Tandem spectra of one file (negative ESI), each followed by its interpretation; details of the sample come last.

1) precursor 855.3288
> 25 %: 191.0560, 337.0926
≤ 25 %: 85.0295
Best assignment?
Ion formula probably C40H55O20-. Estimated probability 0.54. CE 27.5.
Peak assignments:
- 85.0295: C4H5O2-
- 191.0560: C7H11O6-
- 337.0926: C16H17O8-

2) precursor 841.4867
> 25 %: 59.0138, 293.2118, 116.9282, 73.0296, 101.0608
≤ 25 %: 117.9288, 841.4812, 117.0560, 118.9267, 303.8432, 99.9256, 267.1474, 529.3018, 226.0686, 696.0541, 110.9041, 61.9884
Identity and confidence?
Fragments with one fitting formula: 117.0560 C5H9O3-, 101.0608 C5H9O2-, 73.0296 C3H5O2-, 59.0138 C2H3O2-. CE 27.5.

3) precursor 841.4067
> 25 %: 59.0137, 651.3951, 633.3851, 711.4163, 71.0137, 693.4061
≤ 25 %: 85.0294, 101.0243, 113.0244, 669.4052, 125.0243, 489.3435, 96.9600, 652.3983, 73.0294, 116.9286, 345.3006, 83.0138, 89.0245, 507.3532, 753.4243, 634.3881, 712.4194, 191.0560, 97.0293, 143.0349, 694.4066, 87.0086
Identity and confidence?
Ion formula probably C38H65O20-. Estimated probability 0.81. CE 27.5.
Peak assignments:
- 59.0137: C2H3O2-
- 71.0137: C3H3O2-
- 73.0294: C3H5O2-
- 83.0138: C4H3O2-
- 85.0294: C4H5O2-
- 87.0086: C3H3O3-
- 89.0245: C3H5O3-
- 97.0293: C5H5O2-
- 101.0243: C4H5O3-
- 113.0244: C5H5O3-
- 125.0243: C6H5O3-
- 143.0349: C6H7O4-
- 191.0560: C7H11O6-
- 489.3435: C26H49O8-
- 633.3851: C32H57O12-
- 693.4061: C34H61O14-

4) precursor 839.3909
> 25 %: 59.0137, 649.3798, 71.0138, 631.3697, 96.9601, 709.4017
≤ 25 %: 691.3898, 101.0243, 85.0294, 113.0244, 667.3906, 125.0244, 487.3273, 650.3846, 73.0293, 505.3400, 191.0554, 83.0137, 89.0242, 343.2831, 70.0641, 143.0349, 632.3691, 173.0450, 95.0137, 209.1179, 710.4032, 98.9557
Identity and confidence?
Ion formula probably C38H63O20-. Estimated probability 0.73. CE 27.5.
Peak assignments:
- 59.0137: C2H3O2-
- 71.0138: C3H3O2-
- 73.0293: C3H5O2-
- 83.0137: C4H3O2-
- 85.0294: C4H5O2-
- 89.0242: C3H5O3-
- 95.0137: C5H3O2-
- 101.0243: C4H5O3-
- 113.0244: C5H5O3-
- 125.0244: C6H5O3-
- 143.0349: C6H7O4-
- 173.0450: C7H9O5-
- 487.3273: C26H47O8-
- 505.3400: C26H49O9-
- 631.3697: C32H55O12-
- 649.3798: C32H57O13-
- 667.3906: C32H59O14-
- 709.4017: C34H61O15-

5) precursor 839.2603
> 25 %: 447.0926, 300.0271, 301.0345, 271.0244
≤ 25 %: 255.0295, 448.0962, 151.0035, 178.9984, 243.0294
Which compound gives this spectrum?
C38H47O21-; most likely C38H48O21 as [M-H]-. No structure assigned. CE 27.5.

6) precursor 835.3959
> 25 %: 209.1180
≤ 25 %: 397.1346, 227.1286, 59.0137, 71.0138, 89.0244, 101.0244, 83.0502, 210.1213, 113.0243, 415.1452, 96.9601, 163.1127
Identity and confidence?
Fragments with one fitting formula: 113.0243 C5H5O3-, 101.0244 C4H5O3-, 89.0244 C3H5O3-, 83.0502 C5H7O-, 71.0138 C3H3O2-, 59.0137 C2H3O2-. CE 27.5.

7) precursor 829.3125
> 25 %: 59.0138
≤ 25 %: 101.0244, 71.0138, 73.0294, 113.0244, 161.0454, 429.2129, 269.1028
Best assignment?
Ion formula probably C38H53O20-. Estimated probability 0.64. CE 27.5.
Peak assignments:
- 59.0138: C2H3O2-
- 71.0138: C3H3O2-
- 73.0294: C3H5O2-
- 101.0244: C4H5O3-
- 113.0244: C5H5O3-
- 161.0454: C6H9O5-
- 269.1028: C13H17O6-
- 429.2129: C21H33O9-

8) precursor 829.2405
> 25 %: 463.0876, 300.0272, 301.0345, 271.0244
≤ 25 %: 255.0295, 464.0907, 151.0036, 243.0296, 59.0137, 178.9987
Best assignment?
C36H45O22-; most likely C34H42O20 as [M+CH3COO]-. No structure assigned. CE 27.5.

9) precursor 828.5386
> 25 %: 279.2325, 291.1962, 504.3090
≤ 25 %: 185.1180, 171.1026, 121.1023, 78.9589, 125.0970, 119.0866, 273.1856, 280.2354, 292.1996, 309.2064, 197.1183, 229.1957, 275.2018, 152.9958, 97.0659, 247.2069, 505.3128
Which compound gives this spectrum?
Ion formula probably C44H79NO11P-. CE 27.5.

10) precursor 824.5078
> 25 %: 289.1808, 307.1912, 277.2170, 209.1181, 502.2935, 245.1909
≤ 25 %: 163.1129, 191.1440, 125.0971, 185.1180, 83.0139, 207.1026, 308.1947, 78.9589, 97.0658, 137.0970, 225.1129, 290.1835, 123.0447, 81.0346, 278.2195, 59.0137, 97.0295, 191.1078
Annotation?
C44H75NO11P-; most likely C44H76NO11P as [M-H]-. No structure assigned. Estimated probability 0.82. CE 27.5.
Peak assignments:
- 59.0137: C2H3O2-
- 78.9589: O3P-
- 81.0346: C5H5O-
- 83.0139: C4H3O2-
- 97.0295: C5H5O2-
- 97.0658: C6H9O-
- 123.0447: C7H7O2-
- 125.0971: C8H13O-
- 137.0970: C9H13O-
- 163.1129: C11H15O-
- 185.1180: C10H17O3-
- 191.1078: C12H15O2-
- 191.1440: C13H19O-
- 207.1026: C12H15O3-
- 209.1181: C12H17O3-
- 225.1129: C12H17O4-
- 245.1909: C17H25O-
- 277.2170: C18H29O2-
- 289.1808: C18H25O3-
- 307.1912: C18H27O4-
- 502.2935: C25H45NO7P-
Chance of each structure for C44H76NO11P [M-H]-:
- CCC=CCC=CCC=CCCCCCCCC(=O)OCC(COP(=O)([O-])OCC[N+](C)(C)C)OC(=O)CC=CCC1C(O)CC(O)C1C=CC(O)CCCCC, p=10%
- CCC=CCC=CCC=CCCCCCCCC(=O)OC(COC(=O)CC=CCC1C(O)CC(O)C1C=CC(O)CCCCC)COP(=O)([O-])OCC[N+](C)(C)C, p=4%
- not listed, p=86%

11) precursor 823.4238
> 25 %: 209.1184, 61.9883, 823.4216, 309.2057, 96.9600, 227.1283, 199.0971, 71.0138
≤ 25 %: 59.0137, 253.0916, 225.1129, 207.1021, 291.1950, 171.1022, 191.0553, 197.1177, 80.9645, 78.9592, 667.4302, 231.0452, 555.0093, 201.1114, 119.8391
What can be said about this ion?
Fragments with one fitting formula: 71.0138 C3H3O2-, 59.0137 C2H3O2-. CE 27.5.

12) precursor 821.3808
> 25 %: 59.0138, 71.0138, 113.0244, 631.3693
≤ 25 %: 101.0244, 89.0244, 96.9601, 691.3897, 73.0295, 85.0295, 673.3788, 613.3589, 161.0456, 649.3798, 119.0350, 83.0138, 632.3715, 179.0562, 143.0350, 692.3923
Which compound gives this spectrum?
Fragments with one fitting formula: 113.0244 C5H5O3-, 101.0244 C4H5O3-, 89.0244 C3H5O3-, 85.0295 C4H5O2-, 83.0138 C4H3O2-, 73.0295 C3H5O2-, 71.0138 C3H3O2-, 59.0138 C2H3O2-. Commonly read as 113.0244 (hexuronic acid or hexose fragment), 89.0244 (lactate), though other structures fit. CE 27.5.

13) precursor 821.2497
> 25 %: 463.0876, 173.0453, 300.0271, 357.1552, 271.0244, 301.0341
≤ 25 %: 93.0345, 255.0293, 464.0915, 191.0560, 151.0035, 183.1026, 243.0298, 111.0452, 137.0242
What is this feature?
Ion formula C38H45O20-; adduct and structure open. CE 27.5.

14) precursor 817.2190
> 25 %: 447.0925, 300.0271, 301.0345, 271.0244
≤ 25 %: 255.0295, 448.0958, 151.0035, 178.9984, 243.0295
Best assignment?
C38H41O20-; most likely C36H38O18 as [M+CH3COO]-. No structure assigned. CE 27.5.

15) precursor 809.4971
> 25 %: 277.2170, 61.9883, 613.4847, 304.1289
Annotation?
Ion formula probably C44H74O11P-. CE 27.5.

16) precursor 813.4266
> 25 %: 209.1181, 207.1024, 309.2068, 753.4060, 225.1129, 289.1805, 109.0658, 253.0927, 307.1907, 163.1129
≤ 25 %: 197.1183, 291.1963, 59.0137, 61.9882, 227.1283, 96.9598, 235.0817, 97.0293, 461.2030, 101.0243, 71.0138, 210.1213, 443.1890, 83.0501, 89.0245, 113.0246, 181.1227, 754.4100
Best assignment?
Ion formula probably C41H65O16-. Estimated probability 0.59. CE 27.5.
Peak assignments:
- 59.0137: C2H3O2-
- 71.0138: C3H3O2-
- 83.0501: C5H7O-
- 89.0245: C3H5O3-
- 97.0293: C5H5O2-
- 101.0243: C4H5O3-
- 109.0658: C7H9O-
- 113.0246: C5H5O3-
- 163.1129: C11H15O-
- 197.1183: C11H17O3-
- 207.1024: C12H15O3-
- 209.1181: C12H17O3-
- 225.1129: C12H17O4-
- 253.0927: C9H17O8-
- 291.1963: C18H27O3-
- 443.1890: C28H27O5-
- 461.2030: C21H33O11-
- 753.4060: C39H61O14- (loss of C2H4O2)

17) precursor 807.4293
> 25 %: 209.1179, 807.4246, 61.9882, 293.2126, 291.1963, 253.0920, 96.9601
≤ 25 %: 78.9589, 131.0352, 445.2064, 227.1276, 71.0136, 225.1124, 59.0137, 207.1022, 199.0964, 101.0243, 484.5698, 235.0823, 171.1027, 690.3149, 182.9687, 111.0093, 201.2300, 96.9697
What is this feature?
Fragments with one fitting formula: 131.0352 C5H7O4-, 111.0093 C5H3O3-, 101.0243 C4H5O3-, 71.0136 C3H3O2-, 59.0137 C2H3O2-. CE 27.5.

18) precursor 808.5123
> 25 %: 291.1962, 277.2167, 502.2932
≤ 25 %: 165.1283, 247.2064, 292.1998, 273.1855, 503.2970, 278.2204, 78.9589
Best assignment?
Ion formula probably C44H75NO10P-. CE 27.5.

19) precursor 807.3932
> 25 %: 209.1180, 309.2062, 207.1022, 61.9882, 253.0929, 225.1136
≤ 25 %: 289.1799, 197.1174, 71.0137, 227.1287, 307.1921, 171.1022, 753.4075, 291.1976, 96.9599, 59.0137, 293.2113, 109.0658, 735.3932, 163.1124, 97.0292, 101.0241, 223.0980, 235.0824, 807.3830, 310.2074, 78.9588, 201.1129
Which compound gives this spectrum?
Fragments with one fitting formula: 109.0658 C7H9O-, 71.0137 C3H3O2-, 59.0137 C2H3O2-. CE 27.5.

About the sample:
Species named by the depositors: Calystegia hederacea
MS platform: Q Exactive
Dataset: Reference metabolome of Calystegia hederacea, several tissues, redundant spectra removed
